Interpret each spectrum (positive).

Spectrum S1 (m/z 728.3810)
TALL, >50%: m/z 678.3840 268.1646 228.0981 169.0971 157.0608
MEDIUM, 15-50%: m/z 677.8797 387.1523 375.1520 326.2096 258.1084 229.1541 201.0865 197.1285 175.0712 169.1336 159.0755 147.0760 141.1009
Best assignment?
Low-mass fragments fit 169.1336 C9H17N2O+, 169.0971 C8H13N2O2+, 157.0608 C6H9N2O3+, 147.0760 C5H11N2O3+. Observed at 208 s.

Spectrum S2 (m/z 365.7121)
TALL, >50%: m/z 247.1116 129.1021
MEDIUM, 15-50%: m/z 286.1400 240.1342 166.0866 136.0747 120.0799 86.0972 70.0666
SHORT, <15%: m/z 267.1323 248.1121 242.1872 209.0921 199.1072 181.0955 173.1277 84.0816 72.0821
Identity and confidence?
Low-mass fragments fit 129.1021 C6H13N2O+. Observed at 174 s.

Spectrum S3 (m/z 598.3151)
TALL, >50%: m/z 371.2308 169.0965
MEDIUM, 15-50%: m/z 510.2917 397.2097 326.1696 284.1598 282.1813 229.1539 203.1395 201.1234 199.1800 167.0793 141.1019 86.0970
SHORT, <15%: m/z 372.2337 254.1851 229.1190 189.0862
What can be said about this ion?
Low-mass fragments fit 86.0970 C5H12N+. Commonly read as 86.0970 (leucine or isoleucine immonium), though other structures fit. Observed at 198 s.

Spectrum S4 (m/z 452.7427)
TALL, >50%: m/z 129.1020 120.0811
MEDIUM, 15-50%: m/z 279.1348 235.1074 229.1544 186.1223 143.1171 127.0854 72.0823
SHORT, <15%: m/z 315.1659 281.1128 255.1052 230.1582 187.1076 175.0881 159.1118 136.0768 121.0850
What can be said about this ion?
Low-mass fragments fit 129.1020 C6H13N2O+, 120.0811 C8H10N+. Commonly read as 120.0811 (phenylalanine immonium), though other structures fit. Observed at 197 s.

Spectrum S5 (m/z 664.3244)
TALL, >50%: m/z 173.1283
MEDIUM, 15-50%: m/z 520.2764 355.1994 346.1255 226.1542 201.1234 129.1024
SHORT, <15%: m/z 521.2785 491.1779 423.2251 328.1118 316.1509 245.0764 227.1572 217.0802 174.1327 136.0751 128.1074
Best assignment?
Low-mass fragments fit 129.1024 C6H13N2O+, 128.1074 C7H14NO+. Observed at 201 s.

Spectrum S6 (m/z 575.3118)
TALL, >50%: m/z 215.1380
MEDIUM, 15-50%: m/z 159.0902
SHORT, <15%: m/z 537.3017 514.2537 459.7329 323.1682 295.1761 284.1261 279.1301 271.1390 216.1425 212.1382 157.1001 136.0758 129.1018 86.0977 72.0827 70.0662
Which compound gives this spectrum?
Low-mass fragments fit 136.0758 C8H10NO+. Observed at 195 s.

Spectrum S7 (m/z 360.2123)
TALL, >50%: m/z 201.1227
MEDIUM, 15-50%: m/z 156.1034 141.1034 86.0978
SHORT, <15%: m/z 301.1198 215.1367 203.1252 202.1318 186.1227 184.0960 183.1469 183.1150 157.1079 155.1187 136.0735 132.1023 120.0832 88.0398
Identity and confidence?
C16H30N3O6+; most likely C16H29N3O6 as [M+H]+. No structure assigned. This scan alone may not settle the call. Observed at 191 s.
Assigned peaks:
  88.0398 C3H6NO2+
  132.1023 C6H14NO2+
  155.1187 C8H15N2O+
  184.0960 C9H14NO3+
  201.1227 C9H17N2O3+

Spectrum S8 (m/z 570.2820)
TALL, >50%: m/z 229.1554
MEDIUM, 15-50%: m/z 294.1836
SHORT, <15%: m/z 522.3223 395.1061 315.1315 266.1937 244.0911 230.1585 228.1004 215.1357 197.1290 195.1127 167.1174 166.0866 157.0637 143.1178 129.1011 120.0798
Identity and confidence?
Low-mass fragments fit 166.0866 C9H12NO2+, 143.1178 C7H15N2O+. Observed at 205 s.

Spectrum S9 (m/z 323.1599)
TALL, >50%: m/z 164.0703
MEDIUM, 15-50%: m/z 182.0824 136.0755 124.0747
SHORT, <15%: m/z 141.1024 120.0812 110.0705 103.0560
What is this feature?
Ion formula probably C16H23N2O5+. Observed at 192 s.
Assigned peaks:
  120.0812 C8H10N+
  136.0755 C8H10NO+
  141.1024 C7H13N2O+
  164.0703 C9H10NO2+

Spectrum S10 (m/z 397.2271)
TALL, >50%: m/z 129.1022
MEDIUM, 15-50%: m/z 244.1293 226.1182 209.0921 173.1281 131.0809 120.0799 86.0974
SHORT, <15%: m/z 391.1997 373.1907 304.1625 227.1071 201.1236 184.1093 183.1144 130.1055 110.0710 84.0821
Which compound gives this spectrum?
Low-mass fragments fit 131.0809 C5H11N2O2+, 129.1022 C6H13N2O+, 110.0710 C5H8N3+. Observed at 211 s.

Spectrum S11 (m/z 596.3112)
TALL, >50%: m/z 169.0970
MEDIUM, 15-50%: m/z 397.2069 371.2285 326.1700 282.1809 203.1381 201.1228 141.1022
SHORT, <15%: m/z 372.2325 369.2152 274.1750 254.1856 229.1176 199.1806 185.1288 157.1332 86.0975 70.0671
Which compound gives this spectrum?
Low-mass fragments fit 169.0970 C8H13N2O2+, 141.1022 C7H13N2O+. Observed at 201 s.

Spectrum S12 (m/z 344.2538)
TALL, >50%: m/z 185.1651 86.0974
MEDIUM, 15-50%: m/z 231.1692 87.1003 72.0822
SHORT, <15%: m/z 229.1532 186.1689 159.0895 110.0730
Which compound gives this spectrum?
C17H34N3O4+; most likely C17H33N3O4 as [M+H]+. No structure assigned. This scan alone may not settle the call. Observed at 194 s.
Assigned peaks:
  86.0974 C5H12N+
  185.1651 C10H21N2O+
Chance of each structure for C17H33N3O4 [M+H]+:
  Leu-Val-Ile, CCC(C)C(NC(=O)C(NC(=O)C(N)CC(C)C)C(C)C)C(=O)O (10%)
  Ile-Val-Leu, CCC(C)C(N)C(=O)NC(C(=O)NC(CC(C)C)C(=O)O)C(C)C (5%)
  Ile-Ile-Val, CCC(C)C(N)C(=O)NC(C(=O)NC(C(=O)O)C(C)C)C(C)CC (4%)
  CCCC(N)C(=O)NC(C(=O)NC(C(=O)O)C(C)CC)C(C)CC (in silico) (3%)
  none of these (78%)

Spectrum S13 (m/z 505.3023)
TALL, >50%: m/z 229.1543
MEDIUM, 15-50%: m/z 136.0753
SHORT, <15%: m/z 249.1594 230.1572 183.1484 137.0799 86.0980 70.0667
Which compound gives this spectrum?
[M+H]+ of C26H40N4O6; a weak lead is CCC(C)C(NC(=O)C1CCCN1C(=O)C(NC(=O)C(N)Cc1ccc(O)cc1)C(C)CC)C(=O)O or something close to it. Observed at 206 s.
Assigned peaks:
  136.0753 C8H10NO+
  183.1484 C10H19N2O+
  229.1543 C11H21N2O3+
  249.1594 C14H21N2O2+

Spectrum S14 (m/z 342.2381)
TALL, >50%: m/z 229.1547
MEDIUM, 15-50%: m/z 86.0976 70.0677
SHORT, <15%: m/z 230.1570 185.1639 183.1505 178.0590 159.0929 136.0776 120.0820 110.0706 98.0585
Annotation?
C17H32N3O4+; most likely C17H31N3O4 as [M+H]+. No structure assigned. This scan alone may not settle the call. Observed at 192 s.
Assigned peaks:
  110.0706 C5H8N3+
  185.1639 C10H21N2O+
  229.1547 C11H21N2O3+
Chance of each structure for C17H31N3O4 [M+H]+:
  diprotin A, CCC(C)C(N)C(=O)N1CCCC1C(=O)NC(C(=O)O)C(C)CC (20%)
  Leu-Pro-Ile, CCC(C)C(NC(=O)C1CCCN1C(=O)C(N)CC(C)C)C(=O)O (7%)
  Ile-Pro-Leu, CCC(C)C(N)C(=O)N1CCCC1C(=O)NC(CC(C)C)C(=O)O (5%)
  CCC(C)C(N)C(=O)N1CCCC1C(=O)NC(C(=O)O)C(C)(C)C (5%)
  none of these (63%)

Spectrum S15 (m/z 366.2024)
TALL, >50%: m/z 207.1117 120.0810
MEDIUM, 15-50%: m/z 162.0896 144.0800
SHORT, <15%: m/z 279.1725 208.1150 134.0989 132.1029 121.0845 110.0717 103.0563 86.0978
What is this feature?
C18H28N3O5+; most likely C18H27N3O5 as [M+H]+. No structure assigned. This scan alone may not settle the call. Observed at 198 s.
Assigned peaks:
  120.0810 C8H10N+
  144.0800 C10H10N+
Chance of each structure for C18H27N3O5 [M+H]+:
  Leu-Ser-Phe, CC(C)CC(N)C(=O)NC(CO)C(=O)NC(Cc1ccccc1)C(=O)O (19%)
  Ile-Ser-Phe, CCC(C)C(N)C(=O)NC(CO)C(=O)NC(Cc1ccccc1)C(=O)O (8%)
  none of these (73%)

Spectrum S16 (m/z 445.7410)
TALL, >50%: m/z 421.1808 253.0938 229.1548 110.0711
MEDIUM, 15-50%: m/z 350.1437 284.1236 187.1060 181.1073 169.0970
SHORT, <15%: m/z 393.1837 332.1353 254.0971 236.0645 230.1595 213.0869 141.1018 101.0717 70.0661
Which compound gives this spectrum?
Low-mass fragments fit 169.0970 C8H13N2O2+, 110.0711 C5H8N3+. Commonly read as 110.0711 (histidine immonium), though other structures fit. Observed at 189 s.

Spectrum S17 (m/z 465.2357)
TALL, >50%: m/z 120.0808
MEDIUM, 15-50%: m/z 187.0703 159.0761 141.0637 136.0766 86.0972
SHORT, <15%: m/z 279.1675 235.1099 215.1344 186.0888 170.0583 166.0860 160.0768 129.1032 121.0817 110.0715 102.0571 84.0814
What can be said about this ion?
C22H33N4O7+; most likely C22H32N4O7 as [M+H]+. No structure assigned. Observed at 202 s.
Assigned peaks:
  84.0814 C5H10N+
  86.0972 C5H12N+
  110.0715 C5H8N3+
  120.0808 C8H10N+
  136.0766 C8H10NO+
  159.0761 C6H11N2O3+
  166.0860 C9H12NO2+
  235.1099 C15H13N3+•

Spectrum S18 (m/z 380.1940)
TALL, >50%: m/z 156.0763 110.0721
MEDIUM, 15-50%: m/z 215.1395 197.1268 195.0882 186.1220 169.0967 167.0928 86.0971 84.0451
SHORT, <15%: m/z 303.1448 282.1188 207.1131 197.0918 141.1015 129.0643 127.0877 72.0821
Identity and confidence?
Low-mass fragments fit 167.0928 C7H11N4O+, 156.0763 C6H10N3O2+, 86.0971 C5H12N+, 84.0451 C4H6NO+. Commonly read as 86.0971 (leucine or isoleucine immonium), 84.0451 (glutamate or glutamine fragment), though other structures fit. Observed at 179 s.

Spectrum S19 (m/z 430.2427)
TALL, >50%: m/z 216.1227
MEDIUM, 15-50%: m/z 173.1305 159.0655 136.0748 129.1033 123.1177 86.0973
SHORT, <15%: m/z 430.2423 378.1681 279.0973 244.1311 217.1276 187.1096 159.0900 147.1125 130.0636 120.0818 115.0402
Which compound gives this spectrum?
[M+H]+ of C21H35NO8, probably COC(=O)CCC(=O)OCCN1C(C)(C)CC(OC(=O)CCC(=O)OC)CC1(C)C. This scan alone may not settle the call. Observed at 207 s.
Assigned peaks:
  86.0973 C5H12N+
  123.1177 C9H15+
  136.0748 C8H10NO+
  159.0655 C7H11O4+
  216.1227 C10H18NO4+
  430.2423 C21H36NO8+ (precursor)
Chance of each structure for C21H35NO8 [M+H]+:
  COC(=O)CCC(=O)OCCN1C(C)(C)CC(OC(=O)CCC(=O)OC)CC1(C)C (71%)
  none of these (29%)

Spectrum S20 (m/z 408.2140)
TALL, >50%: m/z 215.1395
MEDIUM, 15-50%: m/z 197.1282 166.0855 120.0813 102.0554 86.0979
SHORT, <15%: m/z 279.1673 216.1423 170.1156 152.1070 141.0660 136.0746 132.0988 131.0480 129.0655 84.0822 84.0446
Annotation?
[M+H]+ of C20H29N3O6; a weak lead is Glu-Ile-Phe, CCC(C)C(NC(=O)C(N)CCC(=O)O)C(=O)NC(Cc1ccccc1)C(=O)O or something close to it. Class: Polypeptides. Observed at 199 s.
Assigned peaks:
  84.0446 C4H6NO+
  102.0554 C4H8NO2+
  120.0813 C8H10N+
  129.0655 C5H9N2O2+
  141.0660 C6H9N2O2+
  152.1070 C9H14NO+
  166.0855 C9H12NO2+
  197.1282 C10H17N2O2+
  215.1395 C10H19N2O3+
Chance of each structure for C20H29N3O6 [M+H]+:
  Glu-Leu-Phe, CC(C)CC(NC(=O)C(N)CCC(=O)O)C(=O)NC(Cc1ccccc1)C(=O)O (30%)
  Glu-Ile-Phe, CCC(C)C(NC(=O)C(N)CCC(=O)O)C(=O)NC(Cc1ccccc1)C(=O)O (28%)
  none of these (42%)

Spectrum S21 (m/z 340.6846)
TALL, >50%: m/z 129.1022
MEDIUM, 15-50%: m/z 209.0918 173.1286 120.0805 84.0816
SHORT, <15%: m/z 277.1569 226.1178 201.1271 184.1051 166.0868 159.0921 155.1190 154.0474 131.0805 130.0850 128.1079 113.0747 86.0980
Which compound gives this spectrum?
Low-mass fragments fit 129.1022 C6H13N2O+, 120.0805 C8H10N+. Commonly read as 120.0805 (phenylalanine immonium), though other structures fit. Observed at 174 s.

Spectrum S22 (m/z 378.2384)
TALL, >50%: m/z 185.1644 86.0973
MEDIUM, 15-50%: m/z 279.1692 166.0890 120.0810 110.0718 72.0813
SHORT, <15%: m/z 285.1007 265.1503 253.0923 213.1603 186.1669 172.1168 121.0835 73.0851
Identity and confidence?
[M+H]+ of C20H31N3O4; a weak lead is Val-Ile-Phe, CCC(C)C(NC(=O)C(N)C(C)C)C(=O)NC(Cc1ccccc1)C(=O)O or something close to it. Class: Polypeptides. Observed at 203 s.
Assigned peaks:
  72.0813 C4H10N+
  86.0973 C5H12N+
  110.0718 C5H8N3+
  120.0810 C8H10N+
  185.1644 C10H21N2O+
  213.1603 C11H21N2O2+
  279.1692 C15H23N2O3+ loss of C5H9NO
Chance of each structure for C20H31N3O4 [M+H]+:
  Val-Leu-Phe, CC(C)CC(NC(=O)C(N)C(C)C)C(=O)NC(Cc1ccccc1)C(=O)O (19%)
  Val-Ile-Phe, CCC(C)C(NC(=O)C(N)C(C)C)C(=O)NC(Cc1ccccc1)C(=O)O (8%)
  none of these (73%)

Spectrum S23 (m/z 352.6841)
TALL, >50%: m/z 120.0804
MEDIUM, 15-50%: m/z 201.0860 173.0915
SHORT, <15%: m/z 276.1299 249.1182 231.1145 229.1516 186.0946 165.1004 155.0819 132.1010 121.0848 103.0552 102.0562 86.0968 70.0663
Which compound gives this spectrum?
Low-mass fragments fit 120.0804 C8H10N+, 86.0968 C5H12N+. Commonly read as 120.0804 (phenylalanine immonium), though other structures fit. Observed at 205 s.

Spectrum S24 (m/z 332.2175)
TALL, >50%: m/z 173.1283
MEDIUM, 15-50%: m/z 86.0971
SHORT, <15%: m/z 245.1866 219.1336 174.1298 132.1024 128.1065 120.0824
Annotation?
[M+H]+ of C15H29N3O5; a weak lead is Ser-Ile-Leu, CCC(C)C(NC(=O)C(N)CO)C(=O)NC(CC(C)C)C(=O)O or something close to it. Observed at 185 s.
Assigned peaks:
  86.0971 C5H12N+
  128.1065 C7H14NO+
  132.1024 C6H14NO2+
  173.1283 C8H17N2O2+
  219.1336 C9H19N2O4+
Chance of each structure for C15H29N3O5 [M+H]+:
  Ser-Ile-Ile, CCC(C)C(NC(=O)C(NC(=O)C(N)CO)C(C)CC)C(=O)O (16%)
  Ser-Ile-Leu, CCC(C)C(NC(=O)C(N)CO)C(=O)NC(CC(C)C)C(=O)O (10%)
  Ser-Leu-Leu, CC(C)CC(NC(=O)C(CC(C)C)NC(=O)C(N)CO)C(=O)O (4%)
  Ser-Leu-Ile, CCC(C)C(NC(=O)C(CC(C)C)NC(=O)C(N)CO)C(=O)O (4%)
  none of these (66%)

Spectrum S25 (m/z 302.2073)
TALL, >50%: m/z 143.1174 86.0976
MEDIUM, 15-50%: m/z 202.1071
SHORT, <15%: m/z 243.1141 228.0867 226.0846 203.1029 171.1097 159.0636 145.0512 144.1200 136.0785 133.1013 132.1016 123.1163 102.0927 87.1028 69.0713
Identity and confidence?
C14H28N3O4+; most likely C14H27N3O4 as [M+H]+. No structure assigned. This scan alone may not settle the call. Observed at 182 s.
Assigned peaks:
  123.1163 C9H15+
  132.1016 C6H14NO2+
  143.1174 C7H15N2O+
  202.1071 C9H16NO4+

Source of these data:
Source: Mus musculus
Mass spectrometer: impact
Preparation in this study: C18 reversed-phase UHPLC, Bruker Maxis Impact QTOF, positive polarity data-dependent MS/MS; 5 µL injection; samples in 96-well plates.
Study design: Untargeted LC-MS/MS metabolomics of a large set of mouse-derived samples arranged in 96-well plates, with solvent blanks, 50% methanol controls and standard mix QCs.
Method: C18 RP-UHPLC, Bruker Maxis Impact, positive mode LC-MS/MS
